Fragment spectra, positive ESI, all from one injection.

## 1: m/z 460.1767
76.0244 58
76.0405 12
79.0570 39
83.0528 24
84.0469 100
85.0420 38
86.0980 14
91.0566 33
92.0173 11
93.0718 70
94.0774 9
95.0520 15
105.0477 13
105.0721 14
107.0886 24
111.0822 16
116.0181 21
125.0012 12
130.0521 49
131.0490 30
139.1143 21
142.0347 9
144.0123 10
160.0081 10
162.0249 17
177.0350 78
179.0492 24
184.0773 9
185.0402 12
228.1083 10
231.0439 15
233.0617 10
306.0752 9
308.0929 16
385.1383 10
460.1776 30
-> Low-mass fragments fit 111.0822 C7H11O+, 86.0980 C5H12N+, 76.0405 C2H6NO2+. RT 150 s.

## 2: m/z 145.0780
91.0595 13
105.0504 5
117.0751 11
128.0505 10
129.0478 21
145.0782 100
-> Mass differences fit NH3 to 128.0505. Low-mass fragments fit 128.0505 C9H6N+. RT 153 s.

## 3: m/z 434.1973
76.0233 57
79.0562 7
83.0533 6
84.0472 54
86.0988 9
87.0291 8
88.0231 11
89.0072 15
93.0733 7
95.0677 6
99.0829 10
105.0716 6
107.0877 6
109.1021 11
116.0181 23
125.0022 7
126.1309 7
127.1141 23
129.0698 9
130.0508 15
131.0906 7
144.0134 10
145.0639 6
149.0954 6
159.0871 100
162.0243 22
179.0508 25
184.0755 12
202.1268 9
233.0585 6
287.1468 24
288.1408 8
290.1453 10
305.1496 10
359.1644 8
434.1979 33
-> Ion C18H32N3O7S+, likely [M+H]+ of C18H31N3O7S; structure open. Much of the strong signal is not assigned to this ion. RT 154 s.

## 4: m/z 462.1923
76.0240 83
79.0574 14
81.0721 12
83.0616 9 C4H7N2+
84.0468 100
85.0425 56
86.0990 14
92.0201 10
93.0714 24 C7H9+
95.0512 9
95.0879 31
109.1023 12 C8H13+
112.0424 9
113.0347 11 C4H5N2O2+
116.0202 11
130.0535 55
131.0464 35 C4H7N2O3+
137.1012 10
142.0342 11 C2H8NO6+
153.0719 10 C9H13S+
155.0843 9 C12H11+
160.0077 9
162.0238 14
171.0786 7
177.0344 83
178.0400 7
179.0522 19 C10H11OS+
184.0759 25
185.0385 18
230.1258 17
231.0442 13
233.0639 9
289.0462 7 C10H13N2O6S+
333.1519 12
387.1588 13 C17H27N2O6S+ (C2H5NO2 lost)
462.1922 41 C19H32N3O8S+ precursor
-> Ion C19H32N3O8S+, likely [M+H]+ of C19H31N3O8S; structure open. RT 155 s.
Ranked candidates for C19H31N3O8S [M+H]+: CCCCCC1OC(=O)CC1SCC(NC(=O)CCC(N)C(=O)O)C(=O)NCC(=O)O (in silico): 0.08; CCCCC=CC(CC(=O)O)SCC(NC(=O)CCC(N)C(=O)O)C(=O)NCC(=O)O (in silico): 0.03; something else: 0.89

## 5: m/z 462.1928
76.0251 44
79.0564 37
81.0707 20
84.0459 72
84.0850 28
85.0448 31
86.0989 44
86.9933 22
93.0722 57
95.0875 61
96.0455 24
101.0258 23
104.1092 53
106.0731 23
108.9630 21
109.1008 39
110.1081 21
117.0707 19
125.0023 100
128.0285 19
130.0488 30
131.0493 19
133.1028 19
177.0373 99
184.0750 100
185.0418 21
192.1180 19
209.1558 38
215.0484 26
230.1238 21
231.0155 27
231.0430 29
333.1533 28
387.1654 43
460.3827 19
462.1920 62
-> Mass differences fit C5H7NO3 to 333.1533. Low-mass fragments fit 117.0707 C9H9+, 84.0459 C4H6NO+, 81.0707 C6H9+. RT 156 s.

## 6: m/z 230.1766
81.0727 20
82.0396 9
87.0642 9
91.0562 8
93.0700 15 C7H9+
97.0900 6
107.0840 8 C8H11+
111.0850 9
114.0959 8
115.0541 9 C9H7+
119.0620 15
119.0904 9
124.1193 13
130.0816 9
133.1023 8 C10H13+ (C2H11NO3 lost)
142.1603 6 C9H20N+ (C3H4O3 lost)
149.1349 7
166.1608 12 C11H20N+ (CH2O2 + H2O lost)
167.1451 28
168.9987 7
176.1477 9
184.1153 10
184.1680 16 C11H22NO+ (CH2O2 lost)
185.1737 8
194.1546 34 C12H20NO+ (2 H2O lost)
195.1586 11
202.1605 5
212.1662 100 C12H22NO2+ (H2O lost)
213.1464 10
-> Ion C12H24NO3+, likely [M+H]+ of C12H23NO3; structure open. RT 164 s.

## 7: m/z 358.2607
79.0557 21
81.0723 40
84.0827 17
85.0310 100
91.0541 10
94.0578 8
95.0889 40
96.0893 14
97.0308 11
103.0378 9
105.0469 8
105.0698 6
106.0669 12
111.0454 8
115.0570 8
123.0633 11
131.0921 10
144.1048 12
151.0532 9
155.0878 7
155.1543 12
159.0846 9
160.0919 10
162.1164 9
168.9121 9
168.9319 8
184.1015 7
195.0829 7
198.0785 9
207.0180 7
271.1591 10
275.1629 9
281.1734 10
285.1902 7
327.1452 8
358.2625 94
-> Tentative composition C19H36NO5+. Much of the strong signal is not assigned to this ion. RT 168 s.

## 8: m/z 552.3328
79.0573 3
86.0988 41
87.1036 2
98.9858 5 H4O4P+
104.1096 29
105.0708 2
125.0027 38
184.0762 100 C12H10NO+
185.0810 6
534.3163 2
550.3173 3
552.3334 11 C26H51NO9P+ precursor
-> Tentatively the lipid PC 18:1;O (C26H50NO9P, [M+H]+). RT 168 s.

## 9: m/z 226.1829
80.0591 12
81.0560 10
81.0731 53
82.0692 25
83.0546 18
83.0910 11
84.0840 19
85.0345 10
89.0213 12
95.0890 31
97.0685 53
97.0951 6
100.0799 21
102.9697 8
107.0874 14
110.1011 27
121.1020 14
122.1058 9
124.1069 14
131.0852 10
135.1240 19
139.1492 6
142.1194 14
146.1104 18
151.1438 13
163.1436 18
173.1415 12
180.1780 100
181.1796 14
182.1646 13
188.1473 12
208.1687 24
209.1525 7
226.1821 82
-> The ion is C13H24NO2+. A better scan would help confirm this. Much of the strong signal is not assigned to this ion. RT 169 s.

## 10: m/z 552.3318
86.0990 52
98.9873 4
104.1094 24
125.0023 41
143.0132 3
184.0760 100 C12H10NO+
185.0795 5
534.3213 6 C26H49NO8P+ (H2O lost)
552.3322 11 C26H51NO9P+ precursor
-> Tentatively the lipid PC 18:1;O (C26H50NO9P, [M+H]+). RT 169 s.

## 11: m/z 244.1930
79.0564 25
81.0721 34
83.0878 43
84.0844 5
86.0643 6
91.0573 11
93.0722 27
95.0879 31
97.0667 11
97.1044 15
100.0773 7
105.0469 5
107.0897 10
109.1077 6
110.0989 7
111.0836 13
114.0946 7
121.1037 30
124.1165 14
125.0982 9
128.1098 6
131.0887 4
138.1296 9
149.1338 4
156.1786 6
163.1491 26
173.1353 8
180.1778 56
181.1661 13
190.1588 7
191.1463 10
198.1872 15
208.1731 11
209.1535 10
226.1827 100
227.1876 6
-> The ion is C13H26NO3+. A better scan would help confirm this. Much of the strong signal is not assigned to this ion. RT 170 s.

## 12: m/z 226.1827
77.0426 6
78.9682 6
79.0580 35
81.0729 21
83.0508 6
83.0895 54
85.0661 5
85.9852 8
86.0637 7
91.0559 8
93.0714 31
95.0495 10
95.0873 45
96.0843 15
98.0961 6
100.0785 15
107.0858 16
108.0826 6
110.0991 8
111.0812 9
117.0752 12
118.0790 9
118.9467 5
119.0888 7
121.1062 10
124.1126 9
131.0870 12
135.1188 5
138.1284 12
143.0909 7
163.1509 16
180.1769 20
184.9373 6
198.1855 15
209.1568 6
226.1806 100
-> The ion is C13H24NO2+. A better scan would help confirm this. Much of the strong signal is not assigned to this ion. RT 170 s.

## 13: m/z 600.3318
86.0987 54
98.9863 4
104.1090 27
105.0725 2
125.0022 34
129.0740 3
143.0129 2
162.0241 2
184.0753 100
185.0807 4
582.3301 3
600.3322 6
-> Tentative composition C28H52NNaO9P+. This ion alone may not settle the call. RT 176 s.

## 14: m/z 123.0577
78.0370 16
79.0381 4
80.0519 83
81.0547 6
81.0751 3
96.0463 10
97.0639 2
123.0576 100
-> Mass differences fit HCN to 96.0463, HNCO to 80.0519, CH3NO to 78.0370. RT 176 s.

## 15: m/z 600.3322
79.0555 2
86.0991 58
87.1029 2
93.0707 4 C7H9+
98.9862 4
104.1094 34
105.1137 2
125.0023 31
184.0760 100 C12H10NO+
185.0796 5
582.3281 3
600.3292 11 C30H51NO9P+ precursor
-> Ion C30H51NO9P+, likely [M+H]+ of C30H50NO9P; structure open. RT 177 s.

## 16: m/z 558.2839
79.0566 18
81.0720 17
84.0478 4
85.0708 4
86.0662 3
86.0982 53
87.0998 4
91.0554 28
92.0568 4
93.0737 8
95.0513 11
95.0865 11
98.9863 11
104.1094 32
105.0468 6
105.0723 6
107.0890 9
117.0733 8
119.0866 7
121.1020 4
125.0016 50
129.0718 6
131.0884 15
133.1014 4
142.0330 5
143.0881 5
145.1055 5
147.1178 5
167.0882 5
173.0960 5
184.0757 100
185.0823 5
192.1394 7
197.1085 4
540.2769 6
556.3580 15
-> Low-mass fragments fit 147.1178 C11H15+, 95.0865 C7H11+. RT 177 s.

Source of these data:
Species: Mus musculus
MS platform: maXis
Preparation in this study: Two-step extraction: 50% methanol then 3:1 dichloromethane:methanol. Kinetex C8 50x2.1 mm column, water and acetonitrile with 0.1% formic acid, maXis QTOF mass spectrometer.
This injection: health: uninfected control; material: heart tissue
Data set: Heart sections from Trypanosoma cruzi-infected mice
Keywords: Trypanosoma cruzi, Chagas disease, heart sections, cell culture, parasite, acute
